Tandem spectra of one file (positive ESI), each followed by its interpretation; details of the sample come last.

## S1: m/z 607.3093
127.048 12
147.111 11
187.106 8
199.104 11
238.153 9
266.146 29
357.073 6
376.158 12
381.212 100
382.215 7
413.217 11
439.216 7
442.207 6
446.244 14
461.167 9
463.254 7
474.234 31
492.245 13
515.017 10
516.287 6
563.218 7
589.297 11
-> Losses from the precursor: H2O to 589.297.

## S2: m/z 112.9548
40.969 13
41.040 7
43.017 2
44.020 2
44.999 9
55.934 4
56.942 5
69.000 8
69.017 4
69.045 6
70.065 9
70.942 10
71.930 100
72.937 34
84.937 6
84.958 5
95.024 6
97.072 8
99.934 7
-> Likely inorganic or metal-containing ion. (p = 0.80).

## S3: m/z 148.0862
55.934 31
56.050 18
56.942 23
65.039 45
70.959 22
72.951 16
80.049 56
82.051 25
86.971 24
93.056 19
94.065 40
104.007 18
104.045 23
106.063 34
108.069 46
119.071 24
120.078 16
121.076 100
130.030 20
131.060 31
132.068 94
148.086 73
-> Losses from the precursor: NH3 to 131.060, HCN to 121.076. By mass alone: 131.060 C8H7N2+, 121.076 C7H9N2+, 119.071 C5H11O3+, 94.065 C6H8N+, 80.049 C5H6N+, 56.050 C3H6N+.

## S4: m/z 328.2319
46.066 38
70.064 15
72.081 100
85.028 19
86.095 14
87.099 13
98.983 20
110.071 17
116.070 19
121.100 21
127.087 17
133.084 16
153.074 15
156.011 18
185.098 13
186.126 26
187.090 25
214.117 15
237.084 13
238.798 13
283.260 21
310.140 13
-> By mass alone: 110.071 C5H8N3+, 85.028 C4H5O2+. Possible markers: 110.071 (histidine immonium).

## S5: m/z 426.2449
83.060 8 C4H7N2+
84.044 16 C4H6NO+
86.096 19 C5H12N+
101.070 16 C4H9N2O+
110.071 28 C5H8N3+
120.079 27
122.071 9 C6H8N3+
157.132 12
167.091 10 C6H15O5+
195.088 12 C8H11N4O2+
197.102 19 C8H13N4O2+
208.071 9 C9H10N3O3+
209.103 8 C9H13N4O2+
225.096 100 C7H11N7O2+•
226.097 8
250.100 7
252.112 8
296.134 89
328.117 8
350.181 12 C16H24N5O4+ loss of C2H8N2O
377.181 7
426.244 15 precursor
-> Tentative composition C18H32N7O5+. (p = 0.51).

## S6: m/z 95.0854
40.969 4
41.040 21
44.992 25
46.987 37
53.039 49 C4H5+ loss of C3H6
53.066 1
55.054 100 C4H7+ loss of C3H4
60.985 10
62.981 8
65.036 5
67.054 38 C5H7+ loss of C2H4
76.997 3
77.040 41
77.066 4
78.034 13
79.053 31 C6H7+ loss of CH4
79.086 2
80.062 24
93.063 2
95.081 14
-> Tentative composition C7H11+. This spectrum alone may not be enough to confirm it. (p = 0.84).

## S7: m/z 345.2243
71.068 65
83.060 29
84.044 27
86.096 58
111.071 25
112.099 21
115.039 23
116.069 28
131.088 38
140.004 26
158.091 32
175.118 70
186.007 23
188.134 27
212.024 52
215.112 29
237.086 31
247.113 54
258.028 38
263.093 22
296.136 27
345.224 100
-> Tentative composition C14H29N6O4+. This scan alone may not settle the call.

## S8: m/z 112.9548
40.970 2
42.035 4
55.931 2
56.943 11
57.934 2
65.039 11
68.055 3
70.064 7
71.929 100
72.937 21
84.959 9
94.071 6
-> Likely inorganic or metal-containing ion. (p = 0.80).

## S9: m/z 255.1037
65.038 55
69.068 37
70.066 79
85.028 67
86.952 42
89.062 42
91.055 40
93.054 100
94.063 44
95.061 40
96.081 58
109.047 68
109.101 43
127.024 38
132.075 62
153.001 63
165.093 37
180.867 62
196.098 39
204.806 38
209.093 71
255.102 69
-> By mass alone: 65.038 C5H5+.

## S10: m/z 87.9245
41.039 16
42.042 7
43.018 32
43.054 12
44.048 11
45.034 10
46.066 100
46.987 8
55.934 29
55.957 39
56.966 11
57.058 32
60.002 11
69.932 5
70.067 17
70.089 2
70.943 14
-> Unknown.

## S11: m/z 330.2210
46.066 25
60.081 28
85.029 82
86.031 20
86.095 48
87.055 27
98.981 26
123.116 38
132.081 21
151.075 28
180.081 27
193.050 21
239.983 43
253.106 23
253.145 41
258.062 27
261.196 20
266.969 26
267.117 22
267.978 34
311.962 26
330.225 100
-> By mass alone: 123.116 C9H15+, 87.055 C3H7N2O+, 85.029 C4H5O2+. Possible markers: 85.029 (the acylcarnitine marker).

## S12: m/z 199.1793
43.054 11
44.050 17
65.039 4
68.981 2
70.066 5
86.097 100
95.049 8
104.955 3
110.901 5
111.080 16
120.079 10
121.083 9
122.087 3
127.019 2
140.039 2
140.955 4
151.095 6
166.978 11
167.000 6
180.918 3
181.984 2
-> By mass alone: 86.097 C5H12N+, 43.054 C3H7+. Possible markers: 86.097 (leucine or isoleucine immonium).

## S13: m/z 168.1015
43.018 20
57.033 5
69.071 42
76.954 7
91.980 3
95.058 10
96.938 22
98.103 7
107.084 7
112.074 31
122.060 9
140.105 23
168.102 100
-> Losses from the precursor: CO to 140.105, C2H6O to 122.060. By mass alone: 122.060 C7H8NO+, 57.033 C3H5O+, 43.018 C2H3O+.

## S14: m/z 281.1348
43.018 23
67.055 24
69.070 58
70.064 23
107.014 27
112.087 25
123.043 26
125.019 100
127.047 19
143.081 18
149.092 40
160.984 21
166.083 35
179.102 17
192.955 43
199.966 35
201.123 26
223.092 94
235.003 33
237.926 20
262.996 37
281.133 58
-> Losses from the precursor: C5H8O4 to 149.092. By mass alone: 149.092 C5H13N2O3+, 143.081 C6H11N2O2+, 112.087 C5H10N3+, 67.055 C5H7+, 43.018 C2H3O+.

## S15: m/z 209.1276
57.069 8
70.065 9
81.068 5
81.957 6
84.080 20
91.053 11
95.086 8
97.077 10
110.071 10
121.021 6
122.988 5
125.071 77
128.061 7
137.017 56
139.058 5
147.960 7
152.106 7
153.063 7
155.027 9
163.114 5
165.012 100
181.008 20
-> Tentative composition C11H17N2O2+. This spectrum alone may not be enough to confirm it. Much of the strong signal is not assigned to this ion.

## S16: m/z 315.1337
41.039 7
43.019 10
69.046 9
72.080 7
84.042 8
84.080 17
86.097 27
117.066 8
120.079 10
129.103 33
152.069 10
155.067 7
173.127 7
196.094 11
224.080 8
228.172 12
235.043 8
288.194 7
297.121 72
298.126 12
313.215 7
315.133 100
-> Tentative composition C17H19N2O4+.

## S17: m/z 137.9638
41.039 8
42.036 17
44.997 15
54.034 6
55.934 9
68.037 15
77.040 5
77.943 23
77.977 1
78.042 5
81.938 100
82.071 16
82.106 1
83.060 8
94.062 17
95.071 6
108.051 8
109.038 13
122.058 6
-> Losses from the precursor: C2H4O2 to 77.943.

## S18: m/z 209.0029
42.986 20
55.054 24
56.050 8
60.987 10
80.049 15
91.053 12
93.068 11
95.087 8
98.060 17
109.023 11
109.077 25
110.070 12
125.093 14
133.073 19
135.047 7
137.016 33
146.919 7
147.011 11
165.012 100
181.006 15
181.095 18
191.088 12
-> Losses from the precursor: CO2 to 165.012.

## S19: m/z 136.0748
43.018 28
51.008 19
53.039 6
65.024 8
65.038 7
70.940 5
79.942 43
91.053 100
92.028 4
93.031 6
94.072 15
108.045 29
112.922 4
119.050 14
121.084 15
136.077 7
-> Losses from the precursor: CH3NO to 91.053. By mass alone: 65.038 C5H5+, 53.039 C4H5+, 43.018 C2H3O+.

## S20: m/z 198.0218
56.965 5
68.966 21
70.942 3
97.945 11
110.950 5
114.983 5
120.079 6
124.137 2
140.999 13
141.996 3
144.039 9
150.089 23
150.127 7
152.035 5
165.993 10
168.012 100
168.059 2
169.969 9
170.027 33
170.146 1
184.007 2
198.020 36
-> Losses from the precursor: CO to 170.027, CH2O to 168.012.

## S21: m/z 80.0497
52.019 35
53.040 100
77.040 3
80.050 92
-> Tentative composition C5H6N+.

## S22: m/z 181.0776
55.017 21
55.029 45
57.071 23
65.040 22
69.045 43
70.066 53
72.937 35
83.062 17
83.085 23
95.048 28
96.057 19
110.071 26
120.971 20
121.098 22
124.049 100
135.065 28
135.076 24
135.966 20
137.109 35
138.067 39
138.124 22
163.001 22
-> By mass alone: 55.029 C2H3N2+.

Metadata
Organism: Homo sapiens
MS platform: 6545 Q-TOF LC/MS
Study: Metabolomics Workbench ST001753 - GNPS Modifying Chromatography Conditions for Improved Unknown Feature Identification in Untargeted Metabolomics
